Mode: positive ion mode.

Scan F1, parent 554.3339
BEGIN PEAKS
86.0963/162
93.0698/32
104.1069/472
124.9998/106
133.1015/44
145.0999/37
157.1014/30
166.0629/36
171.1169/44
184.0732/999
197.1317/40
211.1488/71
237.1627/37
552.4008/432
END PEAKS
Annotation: Low-mass fragments fit 104.1069 C5H14NO+, 86.0963 C5H12N+. RT = 15.6 min

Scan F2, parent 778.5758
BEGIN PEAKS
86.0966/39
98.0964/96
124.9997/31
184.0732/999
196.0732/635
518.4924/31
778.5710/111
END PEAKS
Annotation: Tentative composition C45H81NO7P+. RT = 17.9 min.
Peaks:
- m/z 98.0964 C6H12N+
- m/z 196.0732 C6H15NO4P+
- m/z 778.5710 C45H81NO7P+ (precursor)

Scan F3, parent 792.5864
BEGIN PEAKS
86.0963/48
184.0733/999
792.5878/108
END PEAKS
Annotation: Likely the lipid PC O-38:6 (C46H82NO7P, [M+H]+). RT = 21.4 min.
Peaks:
- m/z 86.0963 C5H12N+
- m/z 792.5878 C46H83NO7P+ (precursor)

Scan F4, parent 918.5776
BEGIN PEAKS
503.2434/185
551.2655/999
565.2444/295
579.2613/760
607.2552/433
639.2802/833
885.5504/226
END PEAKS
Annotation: Tentatively C=Cc1c(C)c2cc3nc(c4c5nc(cc6[nH]c(cc1[nH]2)c(C)c6CC)C(C)=C5C(=O)OC4(OC)C(=O)OC)C(CCC(=O)OCC=C(C)CCCC(C)CCCC(C)CCCC(C)C)C3C or a related isomer (C56H76N4O7, [M+H]+). The selected precursor is its M+1 isotope peak. RT = 22.5 min

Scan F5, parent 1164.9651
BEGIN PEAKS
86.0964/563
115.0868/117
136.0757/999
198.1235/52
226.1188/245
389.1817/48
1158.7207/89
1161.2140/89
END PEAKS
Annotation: Low-mass fragments fit 136.0757 C8H10NO+, 115.0868 C5H11N2O+, 86.0964 C5H12N+. RT = 8.2 min

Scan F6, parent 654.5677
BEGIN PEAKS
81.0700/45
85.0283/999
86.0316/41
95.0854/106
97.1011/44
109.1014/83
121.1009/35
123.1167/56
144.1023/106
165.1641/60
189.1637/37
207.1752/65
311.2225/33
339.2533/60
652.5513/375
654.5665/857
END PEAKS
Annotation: Candidate ion formulas, none certain: C39H76NO6+ (96% of fragment height). Under C39H76NO6+: peaks explained: 339.2533 C20H35O4+, 207.1752 C14H23O+, 165.1641 C12H21+, 123.1167 C9H15+, 109.1014 C8H13+, 97.1011 C7H13+, 95.0854 C7H11+, 85.0283 C4H5O2+, 81.0700 C6H9+. RT = 20.9 min

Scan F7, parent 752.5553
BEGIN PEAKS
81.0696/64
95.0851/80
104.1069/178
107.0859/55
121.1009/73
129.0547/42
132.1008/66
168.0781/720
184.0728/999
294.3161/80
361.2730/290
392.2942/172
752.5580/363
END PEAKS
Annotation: Tentative composition C43H79NO7P+. Class: Glycerophospholipids. RT = 23.7 min.
Peaks:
- m/z 81.0696 C6H9+
- m/z 95.0851 C7H11+
- m/z 104.1069 C5H14NO+
- m/z 107.0859 C8H11+
- m/z 121.1009 C9H13+
- m/z 129.0547 C6H9O3+
- m/z 132.1008 C6H14NO2+
- m/z 168.0781 C5H15NO3P+
- m/z 294.3161 C20H40N+
- m/z 361.2730 C23H37O3+
- m/z 752.5580 C43H79NO7P+ (precursor)

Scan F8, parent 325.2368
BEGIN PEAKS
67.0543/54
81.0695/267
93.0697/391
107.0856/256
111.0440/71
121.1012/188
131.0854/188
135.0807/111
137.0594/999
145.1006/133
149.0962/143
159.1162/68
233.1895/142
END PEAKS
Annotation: Tentatively the lipid MG 16:3 (C19H32O4, [M+H]+). RT = 11.4 min.
Peaks:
- m/z 67.0543 C5H7+
- m/z 81.0695 C6H9+
- m/z 93.0697 C7H9+
- m/z 107.0856 C8H11+
- m/z 111.0440 C6H7O2+
- m/z 121.1012 C9H13+
- m/z 131.0854 C10H11+
- m/z 135.0807 C9H11O+
- m/z 137.0594 C8H9O2+
- m/z 145.1006 C11H13+
- m/z 149.0962 C10H13O+
- m/z 159.1162 C12H15+
- m/z 233.1895 C16H25O+

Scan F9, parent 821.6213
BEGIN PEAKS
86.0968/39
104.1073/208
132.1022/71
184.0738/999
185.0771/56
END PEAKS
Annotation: Likely the lipid PC O-40:6 (C48H86NO7P, [M+H]+). The selected precursor is its M+1 isotope peak. RT = 19.9 min

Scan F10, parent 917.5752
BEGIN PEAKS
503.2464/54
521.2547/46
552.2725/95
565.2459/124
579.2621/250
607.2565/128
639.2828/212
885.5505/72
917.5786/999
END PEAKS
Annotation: Ion C56H77N4O7+, likely [M+H]+ of C56H76N4O7; structure open. Class: Tetrapyrroles and derivatives. A better scan would help confirm this. RT = 19.8 min.
Structure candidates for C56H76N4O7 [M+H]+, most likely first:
- 29% C=Cc1c(C)c2cc3nc(c4c5nc(cc6[nH]c(cc1[nH]2)c(C)c6CC)C(C)=C5C(=O)OC4(OC)C(=O)OC)C(CCC(=O)OCC=C(C)CCCC(C)CCCC(C)CCCC(C)C)C3C
- 20% C=Cc1c2[nH]c(c1C)C=C1N=C(C(=C(O)C(=O)OC)C3=NC(=CC4=NC(=C2)C(C)=C4CC)C(C)=C3C(=O)OC)C(CCC(=O)OCC=C(C)CCCC(C)CCCC(C)CCCC(C)C)C1C
- 51% not listed
Peaks:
- m/z 565.2459 C33H33N4O5+
- m/z 579.2621 C34H35N4O5+
- m/z 607.2565 C35H35N4O6+
- m/z 639.2828 C36H39N4O7+
- m/z 885.5505 C55H73N4O6+
- m/z 917.5786 C56H77N4O7+ (precursor)

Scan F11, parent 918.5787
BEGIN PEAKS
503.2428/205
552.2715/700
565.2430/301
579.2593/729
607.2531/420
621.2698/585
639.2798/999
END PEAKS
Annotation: Ion C56H77N4O7+, likely [M+H]+ of C56H76N4O7; structure open. Class: Tetrapyrroles and derivatives. The selected precursor is its M+1 isotope peak. RT = 23.1 min

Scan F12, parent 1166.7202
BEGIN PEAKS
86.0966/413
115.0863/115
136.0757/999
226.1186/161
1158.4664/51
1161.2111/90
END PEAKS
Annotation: Low-mass fragments fit 136.0757 C8H10NO+, 115.0863 C5H11N2O+, 86.0966 C5H12N+. RT = 8.2 min

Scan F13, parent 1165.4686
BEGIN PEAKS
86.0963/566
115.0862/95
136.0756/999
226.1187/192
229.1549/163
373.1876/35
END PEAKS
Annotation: Low-mass fragments fit 115.0862 C5H11N2O+, 86.0963 C5H12N+. RT = 8.2 min

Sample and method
Organism: Orbicella faveolata
Instrument: impact II
Preparation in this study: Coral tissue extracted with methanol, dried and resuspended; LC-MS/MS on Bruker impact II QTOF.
Sample: treatment: amoxicillin; setting: ECA; health: healthy (SCTLD absent); time: Fall; material: coral tissue extract
Study: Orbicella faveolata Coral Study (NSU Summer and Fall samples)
